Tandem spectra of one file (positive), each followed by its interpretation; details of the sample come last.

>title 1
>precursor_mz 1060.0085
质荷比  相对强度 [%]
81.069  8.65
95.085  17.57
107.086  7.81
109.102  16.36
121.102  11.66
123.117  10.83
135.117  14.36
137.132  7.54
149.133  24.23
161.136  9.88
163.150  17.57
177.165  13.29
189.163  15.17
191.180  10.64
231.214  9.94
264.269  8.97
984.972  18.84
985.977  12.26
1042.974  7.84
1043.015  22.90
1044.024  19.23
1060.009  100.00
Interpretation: Neutral losses: NH3 to 1042.974, C2H5NO2 to 984.972. Low-mass fragments fit 149.133 C11H17+, 135.117 C10H15+, 123.117 C9H15+, 121.102 C9H13+, 109.102 C8H13+, 107.086 C8H11+, 95.085 C7H11+. No formula scored well. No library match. Elutes at 16.6 min.

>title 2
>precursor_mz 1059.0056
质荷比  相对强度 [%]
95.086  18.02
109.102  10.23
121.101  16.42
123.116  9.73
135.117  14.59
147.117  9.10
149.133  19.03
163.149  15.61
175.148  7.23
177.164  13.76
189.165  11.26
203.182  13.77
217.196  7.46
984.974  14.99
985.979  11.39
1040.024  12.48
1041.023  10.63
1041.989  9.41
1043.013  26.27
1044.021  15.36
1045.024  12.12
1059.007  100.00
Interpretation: Low-mass fragments fit 163.149 C12H19+, 149.133 C11H17+, 147.117 C11H15+, 135.117 C10H15+, 121.101 C9H13+, 109.102 C8H13+, 95.086 C7H11+. No formula scored well. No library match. Elutes at 16.6 min.

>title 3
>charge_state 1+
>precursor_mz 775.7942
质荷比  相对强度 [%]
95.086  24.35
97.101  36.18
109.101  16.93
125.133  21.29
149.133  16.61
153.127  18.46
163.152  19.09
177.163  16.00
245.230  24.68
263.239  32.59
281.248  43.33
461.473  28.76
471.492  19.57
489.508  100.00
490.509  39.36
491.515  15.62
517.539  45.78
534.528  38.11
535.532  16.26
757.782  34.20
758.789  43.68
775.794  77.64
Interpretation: Tentative composition C52H103O3+. (p = 0.52). Elutes at 16.6 min.
Fragment ions: 775.794 C52H103O3+ (precursor) | 757.782 C52H101O2+ | 517.539 C36H69O+ | 489.508 C34H65O+ | 461.473 C32H61O+ | 281.248 C18H33O2+ | 263.239 C18H31O+ | 153.127 C10H17O+ | 149.133 C11H17+ | 125.133 C9H17+ | 109.101 C8H13+ | 97.101 C7H13+ | 95.086 C7H11+

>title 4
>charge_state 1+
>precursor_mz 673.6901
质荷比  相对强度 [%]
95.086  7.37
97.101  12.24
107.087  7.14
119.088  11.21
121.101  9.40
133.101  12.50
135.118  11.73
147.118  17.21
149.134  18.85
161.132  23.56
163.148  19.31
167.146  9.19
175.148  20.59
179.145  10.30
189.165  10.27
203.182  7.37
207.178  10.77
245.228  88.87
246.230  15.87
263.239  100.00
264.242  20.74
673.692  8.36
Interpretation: [M+H]+ of C46H88O2; a weak lead is octacosyl (9Z,12Z)-octadeca-9,12-dienoate, CCCCCC=CCC=CCCCCCCCC(=O)OCCCCCCCCCCCCCCCCCCCCCCCCCCCC or something close to it. Likely class: Fatty Acyls. (p = 0.50). Elutes at 16.6 min.
Fragment ions: 673.692 C46H89O2+ (precursor) | 263.239 C18H31O+ | 245.228 C18H29+ | 189.165 C14H21+ | 179.145 C12H19O+ | 175.148 C13H19+ | 163.148 C12H19+ | 149.134 C11H17+ | 147.118 C11H15+ | 135.118 C10H15+ | 133.101 C10H13+ | 121.101 C9H13+ | 107.087 C8H11+ | 97.101 C7H13+ | 95.086 C7H11+
Candidates for C46H88O2 [M+H]+, with the chance of each: 25-methylheptacosyl (9Z,12Z)-octadeca-9,12-dienoate, CCCCCC=CCC=CCCCCCCCC(=O)OCCCCCCCCCCCCCCCCCCCCCCCCC(C)CC: 0.09 | octacosyl (9Z,12Z)-octadeca-9,12-dienoate, CCCCCC=CCC=CCCCCCCCC(=O)OCCCCCCCCCCCCCCCCCCCCCCCCCCCC: 0.08 | 26-methylheptacosyl (9Z,12Z)-octadeca-9,12-dienoate, CCCCCC=CCC=CCCCCCCCC(=O)OCCCCCCCCCCCCCCCCCCCCCCCCCC(C)C: 0.04 | other: 0.79

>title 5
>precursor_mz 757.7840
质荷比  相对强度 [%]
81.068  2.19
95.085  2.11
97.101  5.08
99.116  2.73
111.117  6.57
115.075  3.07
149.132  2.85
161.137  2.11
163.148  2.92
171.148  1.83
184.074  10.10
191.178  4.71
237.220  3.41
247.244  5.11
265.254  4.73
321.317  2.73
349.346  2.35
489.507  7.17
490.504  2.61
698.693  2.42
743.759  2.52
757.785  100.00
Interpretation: Low-mass fragments fit 163.148 C12H19+, 111.117 C8H15+, 97.101 C7H13+. No formula scored well. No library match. Elutes at 16.6 min.

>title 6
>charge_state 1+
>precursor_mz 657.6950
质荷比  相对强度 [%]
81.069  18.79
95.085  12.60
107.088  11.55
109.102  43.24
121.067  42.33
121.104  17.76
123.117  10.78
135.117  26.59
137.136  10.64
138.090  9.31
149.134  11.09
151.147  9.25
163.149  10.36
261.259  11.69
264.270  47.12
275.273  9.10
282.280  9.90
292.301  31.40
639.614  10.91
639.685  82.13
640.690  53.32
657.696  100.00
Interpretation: Neutral losses: H2O to 639.685. Low-mass fragments fit 163.149 C12H19+, 135.117 C10H15+, 123.117 C9H15+, 109.102 C8H13+. No formula scored well. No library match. Elutes at 16.7 min.

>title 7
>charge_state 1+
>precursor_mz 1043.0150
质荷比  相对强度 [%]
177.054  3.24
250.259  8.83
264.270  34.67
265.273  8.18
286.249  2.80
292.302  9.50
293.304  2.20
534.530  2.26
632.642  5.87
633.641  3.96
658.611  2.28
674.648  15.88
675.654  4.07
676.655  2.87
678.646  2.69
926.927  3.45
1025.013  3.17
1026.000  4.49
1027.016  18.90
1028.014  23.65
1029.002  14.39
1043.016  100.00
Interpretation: Tentative composition C68H132NO5+. (p = 0.65). Elutes at 16.7 min.
Fragment ions: 1043.016 C68H132NO5+ (precursor) | 1029.002 C67H130NO5+ | 926.927 C62H120NO3+ | 678.646 C43H84NO4+ | 674.648 C44H84NO3+ | 658.611 C43H80NO3+ | 292.302 C20H38N+ | 264.270 C18H34N+
Candidates for C68H131NO5 [M+H]+, with the chance of each: CCCCCCCCCCCCCCCC=CC(O)C(CO)NC(=O)CCCCCCCCCC=CCCCCCCCCCCCCOC(=O)CCCCCCCCCCCCCCCCCCCCCCC (in silico): 0.05 | CCCCCCCCCCCCCC=CC(O)C(CO)NC(=O)CCCCCCCCCCCC=CCCCCCCCCCCCCCCOC(=O)CCCCCCCCCCCCCCCCCCCCC: 0.05 | other: 0.90

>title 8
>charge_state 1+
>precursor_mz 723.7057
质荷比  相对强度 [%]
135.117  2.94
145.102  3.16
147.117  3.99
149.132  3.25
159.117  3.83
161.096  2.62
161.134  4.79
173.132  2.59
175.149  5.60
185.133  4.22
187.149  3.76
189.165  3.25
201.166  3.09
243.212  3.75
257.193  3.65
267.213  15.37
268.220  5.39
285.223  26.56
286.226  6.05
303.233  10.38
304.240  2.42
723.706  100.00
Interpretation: Ranked ion formulas (unconfirmed): C50H91O2+ (score 0.84, explains 87%). Top candidate: [M+H]+ of C50H90O2. Assuming C50H91O2+: fragments: 303.233 C20H31O2+, 285.223 C20H29O+, 267.213 C20H27+, 243.212 C18H27+, 201.166 C15H21+, 189.165 C14H21+, 187.149 C14H19+, 185.133 C14H17+, 175.149 C13H19+, 161.134 C12H17+, 161.096 C11H13O+, 159.117 C12H15+, 149.132 C11H17+, 147.117 C11H15+, 145.102 C11H13+, 135.117 C10H15+. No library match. Elutes at 16.7 min.

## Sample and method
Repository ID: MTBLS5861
